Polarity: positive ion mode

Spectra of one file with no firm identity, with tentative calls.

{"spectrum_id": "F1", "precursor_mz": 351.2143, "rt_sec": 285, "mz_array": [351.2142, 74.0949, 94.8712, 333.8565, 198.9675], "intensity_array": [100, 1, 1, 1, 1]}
The ion is C18H32NaO5+. This ion alone may not settle the call.

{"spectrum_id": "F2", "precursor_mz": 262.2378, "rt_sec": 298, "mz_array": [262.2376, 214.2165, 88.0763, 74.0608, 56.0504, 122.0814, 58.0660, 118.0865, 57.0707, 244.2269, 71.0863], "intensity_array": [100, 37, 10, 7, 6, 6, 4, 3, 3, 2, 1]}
Tentatively N,N-bis(2-hydroxyethyl)decan-1-amine oxide, CCCCCCCCCC[N+]([O-])(CCO)CCO or a related isomer (C14H31NO3, [M+H]+). Confidence 0.65.
Candidates for C14H31NO3 [M+H]+, with the chance of each: 0.65 N,N-bis(2-hydroxyethyl)decan-1-amine oxide, CCCCCCCCCC[N+]([O-])(CCO)CCO; 0.35 other
Peaks: 262.2376 = precursor; 244.2269 = C14H30NO2+ (H2O lost); 214.2165 = C13H28NO+ (CH4O2 lost); 122.0814 = C4H12NO3+; 118.0865 = C5H12NO2+; 88.0763 = C4H10NO+; 74.0608 = C3H8NO+; 58.0660 = C3H8N+; 57.0707 = C4H9+; 56.0504 = C3H6N+

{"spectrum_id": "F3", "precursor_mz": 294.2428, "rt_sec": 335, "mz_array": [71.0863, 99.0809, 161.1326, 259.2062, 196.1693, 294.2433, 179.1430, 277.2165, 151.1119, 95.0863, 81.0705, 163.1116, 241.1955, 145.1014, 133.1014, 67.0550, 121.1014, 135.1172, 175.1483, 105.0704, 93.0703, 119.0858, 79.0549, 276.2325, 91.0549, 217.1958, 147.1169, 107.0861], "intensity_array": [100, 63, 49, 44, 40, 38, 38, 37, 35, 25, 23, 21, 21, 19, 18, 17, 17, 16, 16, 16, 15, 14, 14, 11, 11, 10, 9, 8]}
A weak lead: FA 18:3;O amide, C18H31NO2, [M+H]+. Confidence 0.51.
Peaks: 294.2433 = precursor; 277.2165 = C18H29O2+ (NH3 lost); 276.2325 = C18H30NO+ (H2O lost); 259.2062 = C18H27O+ (H2O + NH3 lost); 241.1955 = C18H25+ (2 H2O + NH3 lost); 217.1958 = C16H25+ (C2H7NO2 lost); 196.1693 = C12H22NO+ (C6H10O lost); 179.1430 = C12H19O+; 175.1483 = C13H19+; 163.1116 = C11H15O+; 161.1326 = C12H17+; 151.1119 = C10H15O+; 147.1169 = C11H15+; 145.1014 = C11H13+; 135.1172 = C10H15+; 133.1014 = C10H13+; 121.1014 = C9H13+; 119.0858 = C9H11+; 107.0861 = C8H11+; 105.0704 = C8H9+; 99.0809 = C6H11O+; 95.0863 = C7H11+; 93.0703 = C7H9+; 91.0549 = C7H7+; 81.0705 = C6H9+; 79.0549 = C6H7+; 71.0863 = C5H11+; 67.0550 = C5H7+

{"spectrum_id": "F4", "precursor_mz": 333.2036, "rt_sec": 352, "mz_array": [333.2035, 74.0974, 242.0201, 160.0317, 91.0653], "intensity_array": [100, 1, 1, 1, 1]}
The ion is C18H30NaO4+. This ion alone may not settle the call.

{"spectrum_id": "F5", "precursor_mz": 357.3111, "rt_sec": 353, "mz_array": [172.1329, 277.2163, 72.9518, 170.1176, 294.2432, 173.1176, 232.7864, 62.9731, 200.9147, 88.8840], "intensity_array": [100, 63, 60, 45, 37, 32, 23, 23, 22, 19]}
Ion formula probably C20H41N2O3+. Confidence 0.72.
Peaks: 294.2432 = C18H32NO2+ (C2H9NO lost); 173.1176 = C9H17O3+; 172.1329 = C9H18NO2+; 170.1176 = C9H16NO2+

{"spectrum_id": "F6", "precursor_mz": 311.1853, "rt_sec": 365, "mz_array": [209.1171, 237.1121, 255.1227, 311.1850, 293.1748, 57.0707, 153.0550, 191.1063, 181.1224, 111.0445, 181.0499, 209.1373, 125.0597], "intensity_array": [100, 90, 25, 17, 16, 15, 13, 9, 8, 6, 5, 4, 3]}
Likely formula C17H26O5 ([M+H]+, ion C17H27O5+). Confidence 0.83.
Peaks: 311.1850 = precursor; 293.1748 = C17H25O4+ (H2O lost); 255.1227 = C13H19O5+ (C4H8 lost); 237.1121 = C13H17O4+ (C4H10O lost); 209.1171 = C12H17O3+; 191.1063 = C12H15O2+; 181.1224 = C11H17O2+; 181.0499 = C9H9O4+; 153.0550 = C8H9O3+; 111.0445 = C6H7O2+; 57.0707 = C4H9+

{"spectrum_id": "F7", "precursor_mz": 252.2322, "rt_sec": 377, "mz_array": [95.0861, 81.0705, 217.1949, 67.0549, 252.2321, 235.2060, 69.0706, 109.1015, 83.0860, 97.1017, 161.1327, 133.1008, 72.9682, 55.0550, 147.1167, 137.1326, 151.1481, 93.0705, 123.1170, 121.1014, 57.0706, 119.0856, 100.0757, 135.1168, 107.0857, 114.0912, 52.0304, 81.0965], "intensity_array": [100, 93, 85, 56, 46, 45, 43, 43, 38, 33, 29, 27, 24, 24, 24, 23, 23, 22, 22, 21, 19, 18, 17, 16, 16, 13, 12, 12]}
A weak lead: FA 16:2 amide, C16H29NO, [M+H]+. Confidence 0.53.
Peaks: 252.2321 = precursor; 235.2060 = C16H27O+ (NH3 lost); 217.1949 = C16H25+ (H2O + NH3 lost); 151.1481 = C11H19+; 137.1326 = C10H17+; 135.1168 = C10H15+; 133.1008 = C10H13+; 123.1170 = C9H15+; 121.1014 = C9H13+; 119.0856 = C9H11+; 114.0912 = C6H12NO+; 109.1015 = C8H13+; 107.0857 = C8H11+; 100.0757 = C5H10NO+; 97.1017 = C7H13+; 95.0861 = C7H11+; 93.0705 = C7H9+; 83.0860 = C6H11+; 81.0705 = C6H9+; 69.0706 = C5H9+; 67.0549 = C5H7+; 57.0706 = C4H9+; 55.0550 = C4H7+

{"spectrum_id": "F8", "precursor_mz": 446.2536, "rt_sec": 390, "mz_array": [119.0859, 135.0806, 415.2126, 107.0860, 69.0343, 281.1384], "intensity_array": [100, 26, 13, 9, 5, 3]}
Likely formula C25H32O6 ([M+NH4]+, ion C25H36NO6+). Confidence 0.90.
Candidates for C25H32O6 [M+NH4]+, with the chance of each: 0.13 Cc1ccc(C2OC(C(O)CO)C3OC(c4ccc(C)c(C)c4)OC(C)C3O2)cc1C; 0.09 Cc1ccc(C2OC3COC(c4ccc(C(C)C)cc4)OC3C(C(O)CO)O2)cc1C; 0.05 Cc1ccc(C2OCC3OC(c4ccc(C(C)C)cc4)OC(C(O)CO)C3O2)cc1C; 0.73 other
Peaks: 415.2126 = C24H31O6+ (CH5N lost); 135.0806 = C9H11O+; 119.0859 = C9H11+; 107.0860 = C8H11+; 69.0343 = C4H5O+

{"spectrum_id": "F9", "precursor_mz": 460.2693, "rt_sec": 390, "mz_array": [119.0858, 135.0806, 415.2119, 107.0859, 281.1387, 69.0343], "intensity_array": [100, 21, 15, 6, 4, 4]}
Losses from the precursor: C2H7N to 415.2119. Candidate ion formulas, none certain: C26H38NO6+ (94% of fragment height). If C26H38NO6+: peaks explained: 415.2119 C24H31O6+, 135.0806 C9H11O+, 119.0858 C9H11+, 107.0859 C8H11+.

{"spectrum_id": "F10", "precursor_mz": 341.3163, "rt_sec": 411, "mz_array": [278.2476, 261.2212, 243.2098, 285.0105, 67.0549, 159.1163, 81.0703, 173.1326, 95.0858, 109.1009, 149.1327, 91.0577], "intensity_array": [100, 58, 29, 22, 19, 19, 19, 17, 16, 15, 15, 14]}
Ion formula probably C20H41N2O2+. The call may need more than this one scan.

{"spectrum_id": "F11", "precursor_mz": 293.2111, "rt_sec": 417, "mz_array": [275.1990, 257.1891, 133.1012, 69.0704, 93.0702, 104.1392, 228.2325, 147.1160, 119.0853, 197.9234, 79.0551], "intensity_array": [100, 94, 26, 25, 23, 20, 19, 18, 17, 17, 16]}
Likely formula C18H28O3 ([M+H]+, ion C18H29O3+).

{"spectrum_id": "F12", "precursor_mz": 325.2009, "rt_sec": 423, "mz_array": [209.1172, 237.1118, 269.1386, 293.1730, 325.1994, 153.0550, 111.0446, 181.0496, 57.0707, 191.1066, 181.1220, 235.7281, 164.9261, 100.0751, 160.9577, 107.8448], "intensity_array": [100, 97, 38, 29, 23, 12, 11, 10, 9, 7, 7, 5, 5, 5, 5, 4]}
Likely formula C18H28O5 ([M+H]+, ion C18H29O5+). Confidence 0.83.
Peaks: 325.1994 = precursor; 269.1386 = C14H21O5+ (C4H8 lost); 209.1172 = C12H17O3+; 191.1066 = C12H15O2+; 181.1220 = C11H17O2+; 181.0496 = C9H9O4+; 153.0550 = C8H9O3+; 111.0446 = C6H7O2+; 57.0707 = C4H9+

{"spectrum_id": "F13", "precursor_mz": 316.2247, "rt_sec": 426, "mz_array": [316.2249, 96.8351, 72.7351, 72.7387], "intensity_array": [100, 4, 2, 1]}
The ion is C18H31NNaO2+. This ion alone may not settle the call.

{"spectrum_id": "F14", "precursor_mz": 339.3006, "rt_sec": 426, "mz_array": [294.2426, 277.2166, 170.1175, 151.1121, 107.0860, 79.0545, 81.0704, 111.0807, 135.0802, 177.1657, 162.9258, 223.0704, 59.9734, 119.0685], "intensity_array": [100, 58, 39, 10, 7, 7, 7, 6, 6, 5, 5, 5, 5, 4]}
Ion formula probably C20H39N2O2+.

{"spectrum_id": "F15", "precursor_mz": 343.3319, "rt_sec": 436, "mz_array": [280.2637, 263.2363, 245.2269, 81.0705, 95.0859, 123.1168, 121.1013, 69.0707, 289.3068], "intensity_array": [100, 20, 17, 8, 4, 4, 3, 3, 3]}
Candidate ion formulas, none certain: C20H43N2O2+ (46% of fragment height). Top candidate: [M+H]+ of C20H42N2O2. If C20H43N2O2+: peaks explained: 280.2637 C18H34NO+, 95.0859 C7H11+, 81.0705 C6H9+.

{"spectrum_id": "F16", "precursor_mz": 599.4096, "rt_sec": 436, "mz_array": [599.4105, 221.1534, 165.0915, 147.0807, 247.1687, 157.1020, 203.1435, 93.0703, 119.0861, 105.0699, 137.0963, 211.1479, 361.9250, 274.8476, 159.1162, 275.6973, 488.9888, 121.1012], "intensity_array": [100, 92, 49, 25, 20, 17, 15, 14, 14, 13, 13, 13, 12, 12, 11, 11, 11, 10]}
Ion formula probably C40H55O4+. Confidence 0.81.
Peaks: 599.4105 = precursor; 221.1534 = C14H21O2+; 211.1479 = C16H19+; 203.1435 = C14H19O+; 165.0915 = C10H13O2+; 157.1020 = C12H13+; 147.0807 = C10H11O+; 137.0963 = C9H13O+; 121.1012 = C9H13+; 119.0861 = C9H11+; 105.0699 = C8H9+; 93.0703 = C7H9+

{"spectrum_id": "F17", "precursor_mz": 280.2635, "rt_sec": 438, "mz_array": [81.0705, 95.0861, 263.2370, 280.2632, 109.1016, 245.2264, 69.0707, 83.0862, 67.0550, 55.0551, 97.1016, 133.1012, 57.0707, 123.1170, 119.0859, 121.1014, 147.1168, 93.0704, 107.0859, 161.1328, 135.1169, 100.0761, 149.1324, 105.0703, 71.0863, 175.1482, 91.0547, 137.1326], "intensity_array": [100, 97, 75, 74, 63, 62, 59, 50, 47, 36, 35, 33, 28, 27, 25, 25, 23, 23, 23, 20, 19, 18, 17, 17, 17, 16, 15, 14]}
A weak lead: FA 18:2 amide, C18H33NO, [M+H]+. Confidence 0.66.
Peaks: 280.2632 = precursor; 263.2370 = C18H31O+ (NH3 lost); 245.2264 = C18H29+ (H2O + NH3 lost); 149.1324 = C11H17+; 147.1168 = C11H15+; 137.1326 = C10H17+; 135.1169 = C10H15+; 133.1012 = C10H13+; 123.1170 = C9H15+; 121.1014 = C9H13+; 119.0859 = C9H11+; 109.1016 = C8H13+; 107.0859 = C8H11+; 105.0703 = C8H9+; 100.0761 = C5H10NO+; 97.1016 = C7H13+; 95.0861 = C7H11+; 93.0704 = C7H9+; 91.0547 = C7H7+; 83.0862 = C6H11+; 81.0705 = C6H9+; 71.0863 = C5H11+; 69.0707 = C5H9+; 67.0550 = C5H7+; 57.0707 = C4H9+; 55.0551 = C4H7+

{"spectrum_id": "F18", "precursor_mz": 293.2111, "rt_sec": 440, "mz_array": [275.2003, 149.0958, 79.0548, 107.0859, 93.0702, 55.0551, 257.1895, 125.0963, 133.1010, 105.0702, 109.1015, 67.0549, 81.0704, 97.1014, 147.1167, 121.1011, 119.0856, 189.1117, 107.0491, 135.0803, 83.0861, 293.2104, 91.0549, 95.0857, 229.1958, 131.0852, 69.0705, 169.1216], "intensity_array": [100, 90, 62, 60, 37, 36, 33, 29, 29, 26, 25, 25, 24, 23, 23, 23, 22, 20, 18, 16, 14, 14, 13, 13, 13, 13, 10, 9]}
The ion is C18H29O3+. Class: Fatty Acyls. Confidence 1.00.
Peaks: 293.2104 = precursor; 229.1958 = C17H25+ (CH2O2 + H2O lost); 149.0958 = C10H13O+; 147.1167 = C11H15+; 135.0803 = C9H11O+; 133.1010 = C10H13+; 131.0852 = C10H11+; 125.0963 = C8H13O+; 121.1011 = C9H13+; 119.0856 = C9H11+; 109.1015 = C8H13+; 107.0859 = C8H11+; 107.0491 = C7H7O+; 105.0702 = C8H9+; 97.1014 = C7H13+; 95.0857 = C7H11+; 93.0702 = C7H9+; 91.0549 = C7H7+; 83.0861 = C6H11+; 81.0704 = C6H9+; 79.0548 = C6H7+; 69.0705 = C5H9+; 67.0549 = C5H7+; 55.0551 = C4H7+

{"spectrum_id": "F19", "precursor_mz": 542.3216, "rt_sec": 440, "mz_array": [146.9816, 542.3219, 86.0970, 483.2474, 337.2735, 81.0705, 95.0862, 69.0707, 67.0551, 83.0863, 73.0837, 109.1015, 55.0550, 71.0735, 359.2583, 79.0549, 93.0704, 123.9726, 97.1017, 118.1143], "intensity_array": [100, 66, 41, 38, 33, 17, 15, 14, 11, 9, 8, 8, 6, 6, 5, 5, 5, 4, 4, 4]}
Probably LPC 18:2, C26H50NO7P, as [M+Na]+. Confidence 0.84.
Peaks: 542.3219 = precursor; 359.2583 = C23H35O3+; 146.9816 = C2H5NaO4P+; 109.1015 = C8H13+; 95.0862 = C7H11+; 93.0704 = C7H9+; 86.0970 = C5H12N+; 83.0863 = C6H11+; 81.0705 = C6H9+; 79.0549 = C6H7+; 69.0707 = C5H9+; 67.0551 = C5H7+; 55.0550 = C4H7+
